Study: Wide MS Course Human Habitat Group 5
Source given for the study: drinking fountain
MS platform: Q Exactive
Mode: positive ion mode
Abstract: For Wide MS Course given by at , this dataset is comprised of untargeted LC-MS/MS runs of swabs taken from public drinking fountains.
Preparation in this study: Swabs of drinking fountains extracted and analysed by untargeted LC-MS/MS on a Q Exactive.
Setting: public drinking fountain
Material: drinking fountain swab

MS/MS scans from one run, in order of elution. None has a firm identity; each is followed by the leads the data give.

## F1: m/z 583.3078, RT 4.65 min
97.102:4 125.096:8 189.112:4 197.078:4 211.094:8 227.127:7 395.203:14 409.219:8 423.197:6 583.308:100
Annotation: Tentative composition C28H48NaO11+.
Peaks:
97.102: C7H13+
189.112: C9H17O4+
197.078: C8H14NaO4+
211.094: C9H16NaO4+
227.127: C12H19O4+
395.203: C19H32NaO7+ loss of C9H16O4
409.219: C20H34NaO7+ loss of C8H14O4
423.197: C20H32NaO8+ loss of C8H16O3
583.308: C28H48NaO11+ (precursor)

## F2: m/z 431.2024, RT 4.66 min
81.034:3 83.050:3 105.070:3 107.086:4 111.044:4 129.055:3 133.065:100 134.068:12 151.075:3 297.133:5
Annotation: Candidate ion formulas, none certain: C19H31N2O9+ 0.58. If C19H31N2O9+: fragments: 297.133 C15H21O6+, 133.065 C9H9O+. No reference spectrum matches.

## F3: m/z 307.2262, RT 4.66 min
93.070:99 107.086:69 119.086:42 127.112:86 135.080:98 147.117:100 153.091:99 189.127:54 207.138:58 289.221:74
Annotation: Likely formula C19H30O3 ([M+H]+, ion C19H31O3+).
Peaks:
93.070: C7H9+
107.086: C8H11+
119.086: C9H11+ loss of C10H20O3
127.112: C8H15O+ loss of C11H16O2
147.117: C11H15+ loss of C8H16O3
189.127: C13H17O+ loss of C6H14O2
207.138: C13H19O2+ loss of C6H12O

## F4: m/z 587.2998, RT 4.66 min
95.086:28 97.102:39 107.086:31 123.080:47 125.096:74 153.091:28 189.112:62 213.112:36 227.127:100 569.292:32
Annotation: Candidate ion formulas, none certain: C36H43O7+ 0.80. If C36H43O7+: fragment formulas: 569.292 C36H41O6+, 227.127 C12H19O4+, 213.112 C11H17O4+, 189.112 C9H17O4+, 107.086 C8H11+, 97.102 C7H13+, 95.086 C7H11+. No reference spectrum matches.

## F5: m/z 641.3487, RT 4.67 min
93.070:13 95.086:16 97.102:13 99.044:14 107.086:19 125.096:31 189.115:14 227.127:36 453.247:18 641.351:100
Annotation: Tentative composition C31H54NaO12+.
Peaks:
93.070: C7H9+
95.086: C7H11+
97.102: C7H13+
99.044: C5H7O2+
107.086: C8H11+
227.127: C12H19O4+
641.351: C31H54NaO12+ (precursor)

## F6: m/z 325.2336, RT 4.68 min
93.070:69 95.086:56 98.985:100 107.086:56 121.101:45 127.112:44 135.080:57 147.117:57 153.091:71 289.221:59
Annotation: Small ions: 127.112 C8H15O+, 107.086 C8H11+, 95.086 C7H11+, 93.070 C7H9+. No formula scored well. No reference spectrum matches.

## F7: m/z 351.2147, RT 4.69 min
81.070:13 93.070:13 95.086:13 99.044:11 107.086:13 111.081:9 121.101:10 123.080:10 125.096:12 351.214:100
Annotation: Tentative composition C18H32NaO5+.
Peaks:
81.070: C6H9+
93.070: C7H9+
95.086: C7H11+
99.044: C5H7O2+
107.086: C8H11+
111.081: C7H11O+
351.214: C18H32NaO5+ (precursor)

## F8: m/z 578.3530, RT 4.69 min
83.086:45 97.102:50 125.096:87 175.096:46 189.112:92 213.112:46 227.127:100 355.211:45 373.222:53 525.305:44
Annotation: Tentative composition C28H52NO11+.
Peaks:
83.086: C6H11+
97.102: C7H13+
175.096: C8H15O4+
189.112: C9H17O4+
213.112: C11H17O4+
227.127: C12H19O4+
355.211: C19H31O6+
373.222: C19H33O7+
525.305: C28H45O9+ loss of 2 H2O + NH3

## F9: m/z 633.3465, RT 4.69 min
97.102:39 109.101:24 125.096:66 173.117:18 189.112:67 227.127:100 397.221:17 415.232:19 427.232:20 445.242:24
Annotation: Tentative composition C31H53O13+. This ion alone may not settle the call.
Peaks:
97.102: C7H13+
109.101: C8H13+
173.117: C9H17O3+
189.112: C9H17O4+
227.127: C12H19O4+
397.221: C21H33O7+
415.232: C21H35O8+
427.232: C22H35O8+
445.242: C22H37O9+ loss of C9H16O4

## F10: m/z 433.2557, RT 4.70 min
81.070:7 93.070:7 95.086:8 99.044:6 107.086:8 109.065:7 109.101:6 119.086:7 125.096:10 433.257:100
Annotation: Small ions: 119.086 C9H11+, 109.101 C8H13+, 109.065 C7H9O+, 107.086 C8H11+, 99.044 C5H7O2+, 95.086 C7H11+, 93.070 C7H9+, 81.070 C6H9+. No formula scored well. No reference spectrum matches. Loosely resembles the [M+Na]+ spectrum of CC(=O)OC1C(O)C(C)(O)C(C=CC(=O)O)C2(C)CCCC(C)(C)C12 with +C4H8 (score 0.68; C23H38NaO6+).

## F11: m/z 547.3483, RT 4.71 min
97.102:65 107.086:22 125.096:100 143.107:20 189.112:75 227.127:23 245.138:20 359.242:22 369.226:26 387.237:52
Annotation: Likely formula C28H50O10 ([M+H]+, ion C28H51O10+).
Peaks:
97.102: C7H13+
107.086: C8H11+
143.107: C8H15O2+
189.112: C9H17O4+
227.127: C12H19O4+
245.138: C12H21O5+
359.242: C19H35O6+ loss of C9H16O4
369.226: C20H33O6+ loss of C8H18O4
387.237: C20H35O7+ loss of C8H16O3

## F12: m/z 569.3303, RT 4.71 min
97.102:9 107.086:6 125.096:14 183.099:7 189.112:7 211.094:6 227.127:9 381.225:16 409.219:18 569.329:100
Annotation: Tentative composition C28H50NaO10+.
Peaks:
97.102: C7H13+
107.086: C8H11+
183.099: C8H16NaO3+
189.112: C9H17O4+
211.094: C9H16NaO4+
227.127: C12H19O4+
381.225: C19H34NaO6+ loss of C9H16O4
409.219: C20H34NaO7+ loss of C8H16O3
569.329: C28H50NaO10+ (precursor)

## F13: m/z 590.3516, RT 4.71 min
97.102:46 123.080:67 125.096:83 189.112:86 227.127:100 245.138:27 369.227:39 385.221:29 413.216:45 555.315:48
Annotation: Tentative composition C29H52NO11+.
Peaks:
97.102: C7H13+
189.112: C9H17O4+
227.127: C12H19O4+
245.138: C12H21O5+
369.227: C20H33O6+
385.221: C20H33O7+
413.216: C21H33O8+ loss of C8H19NO3
555.315: C29H47O10+ loss of H2O + NH3

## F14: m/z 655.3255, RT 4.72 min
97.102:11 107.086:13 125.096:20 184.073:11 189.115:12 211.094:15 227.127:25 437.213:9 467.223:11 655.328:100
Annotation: Small ions: 107.086 C8H11+, 97.102 C7H13+. No formula scored well. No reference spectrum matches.

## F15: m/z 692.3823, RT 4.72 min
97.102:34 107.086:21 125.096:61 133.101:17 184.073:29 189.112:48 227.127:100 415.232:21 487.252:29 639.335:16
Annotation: Likely formula C33H54O14 ([M+NH4]+, ion C33H58NO14+). This scan alone may not settle the call.
Peaks:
97.102: C7H13+
107.086: C8H11+
184.073: C9H12O4+•
189.112: C9H17O4+
227.127: C12H19O4+
415.232: C21H35O8+
487.252: C24H39O10+
639.335: C33H51O12+ loss of 2 H2O + NH3

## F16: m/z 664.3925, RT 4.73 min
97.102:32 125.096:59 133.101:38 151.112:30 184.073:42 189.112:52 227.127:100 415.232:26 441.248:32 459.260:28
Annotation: Small ions: 151.112 C10H15O+, 97.102 C7H13+. No formula scored well. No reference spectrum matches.

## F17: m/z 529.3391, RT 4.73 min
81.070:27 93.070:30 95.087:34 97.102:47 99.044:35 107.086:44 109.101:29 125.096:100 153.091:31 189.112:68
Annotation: Tentative composition C28H49O9+. This ion alone may not settle the call.
Peaks:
81.070: C6H9+
93.070: C7H9+
97.102: C7H13+
99.044: C5H7O2+
107.086: C8H11+
109.101: C8H13+
189.112: C9H17O4+

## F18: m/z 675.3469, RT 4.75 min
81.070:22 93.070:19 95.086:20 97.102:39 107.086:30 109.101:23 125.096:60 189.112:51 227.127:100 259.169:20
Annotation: Small ions: 109.101 C8H13+, 107.086 C8H11+, 97.102 C7H13+, 95.086 C7H11+, 93.070 C7H9+, 81.070 C6H9+. Candidate ion formulas, none certain: C35H51N2O11+ 0.14. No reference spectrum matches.

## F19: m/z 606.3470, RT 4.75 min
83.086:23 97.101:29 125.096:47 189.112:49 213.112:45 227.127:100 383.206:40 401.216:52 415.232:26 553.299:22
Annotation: Tentative composition C29H52NO12+.
Peaks:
83.086: C6H11+
97.101: C7H13+
189.112: C9H17O4+
213.112: C11H17O4+
227.127: C12H19O4+
383.206: C20H31O7+
401.216: C20H33O8+
415.232: C21H35O8+ loss of C8H17NO4
553.299: C29H45O10+ loss of 2 H2O + NH3

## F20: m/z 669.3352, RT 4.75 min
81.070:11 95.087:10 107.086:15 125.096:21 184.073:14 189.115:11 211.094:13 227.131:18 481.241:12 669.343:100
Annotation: Small ions: 107.086 C8H11+, 81.070 C6H9+. No formula scored well. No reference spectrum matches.

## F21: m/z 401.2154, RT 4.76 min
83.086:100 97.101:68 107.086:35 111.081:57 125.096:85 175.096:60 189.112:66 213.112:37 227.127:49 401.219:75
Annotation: Tentatively (AA-BD)2 cylic, O=C1CCCCC(=O)OCCCCOC(=O)CCCCC(=O)OCCCCO1 or a related isomer (C20H32O8, [M+H]+). This scan alone may not settle the call.
Peaks:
83.086: C6H11+
97.101: C7H13+
107.086: C8H11+
111.081: C7H11O+
175.096: C8H15O4+
189.112: C9H17O4+
213.112: C11H17O4+ loss of C9H16O4
227.127: C12H19O4+ loss of C8H14O4
401.219: C20H33O8+ (precursor)
Structure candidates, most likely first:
(AA-BD)2 cylic, O=C1CCCCC(=O)OCCCCOC(=O)CCCCC(=O)OCCCCO1 as [M+H]+, p=0.40
(AA-BD)2 linear, O=C(O)CCCCC(=O)OCCCCOC(=O)CCCCC(=O)OCCCCO as [M+H-H2O]+, p=0.03
none of these, p=0.57

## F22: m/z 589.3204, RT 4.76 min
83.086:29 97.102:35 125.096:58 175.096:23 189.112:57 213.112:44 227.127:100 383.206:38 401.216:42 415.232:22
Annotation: Tentative composition C29H49O12+.
Peaks:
83.086: C6H11+
97.102: C7H13+
175.096: C8H15O4+
189.112: C9H17O4+
213.112: C11H17O4+
227.127: C12H19O4+
383.206: C20H31O7+
401.216: C20H33O8+ loss of C9H16O4
415.232: C21H35O8+ loss of C8H14O4

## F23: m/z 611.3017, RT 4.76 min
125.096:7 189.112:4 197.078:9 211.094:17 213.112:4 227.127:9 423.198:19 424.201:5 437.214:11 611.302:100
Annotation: Tentative composition C29H48NaO12+.
Peaks:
189.112: C9H17O4+
197.078: C8H14NaO4+
211.094: C9H16NaO4+
213.112: C11H17O4+
227.127: C12H19O4+
423.198: C20H32NaO8+ loss of C9H16O4
437.214: C21H34NaO8+ loss of C8H14O4
611.302: C29H48NaO12+ (precursor)

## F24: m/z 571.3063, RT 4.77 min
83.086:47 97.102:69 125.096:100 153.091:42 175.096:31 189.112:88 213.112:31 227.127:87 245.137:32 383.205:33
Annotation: Small ions: 97.102 C7H13+, 83.086 C6H11+. Candidate ion formulas, none certain: C27H48NaO11+ 0.25. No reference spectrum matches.

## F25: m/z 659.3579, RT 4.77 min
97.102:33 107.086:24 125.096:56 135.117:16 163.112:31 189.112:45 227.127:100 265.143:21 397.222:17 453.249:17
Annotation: Small ions: 135.117 C10H15+, 107.086 C8H11+, 97.102 C7H13+. No formula scored well. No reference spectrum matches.

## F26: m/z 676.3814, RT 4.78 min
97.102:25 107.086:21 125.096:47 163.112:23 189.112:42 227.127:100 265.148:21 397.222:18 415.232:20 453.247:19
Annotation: Small ions: 163.112 C11H15O+, 107.086 C8H11+, 97.102 C7H13+. No formula scored well. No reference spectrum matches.

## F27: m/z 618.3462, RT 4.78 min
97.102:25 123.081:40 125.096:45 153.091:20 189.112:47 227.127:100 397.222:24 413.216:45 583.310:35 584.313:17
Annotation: Tentative composition C30H52NO12+. This ion alone may not settle the call.
Peaks:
97.102: C7H13+
189.112: C9H17O4+
227.127: C12H19O4+
397.222: C21H33O7+
413.216: C21H33O8+
583.310: C30H47O11+ loss of H2O + NH3

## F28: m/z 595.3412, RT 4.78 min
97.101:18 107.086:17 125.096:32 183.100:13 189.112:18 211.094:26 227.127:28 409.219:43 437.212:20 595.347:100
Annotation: Tentative composition C30H52NaO10+.
Peaks:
97.101: C7H13+
107.086: C8H11+
183.100: C8H16NaO3+
189.112: C9H17O4+
211.094: C9H16NaO4+
227.127: C12H19O4+
409.219: C20H34NaO7+ loss of C10H18O3
595.347: C30H52NaO10+ (precursor)

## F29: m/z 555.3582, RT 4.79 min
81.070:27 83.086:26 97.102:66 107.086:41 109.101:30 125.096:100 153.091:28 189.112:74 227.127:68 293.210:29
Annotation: Small ions: 109.101 C8H13+, 107.086 C8H11+, 97.102 C7H13+, 83.086 C6H11+, 81.070 C6H9+. No formula scored well. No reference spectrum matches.

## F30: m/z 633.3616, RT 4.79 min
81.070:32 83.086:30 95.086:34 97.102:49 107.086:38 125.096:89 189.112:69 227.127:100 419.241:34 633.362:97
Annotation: Small ions: 107.086 C8H11+, 97.102 C7H13+, 95.086 C7H11+, 83.086 C6H11+, 81.070 C6H9+. No formula scored well. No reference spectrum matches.
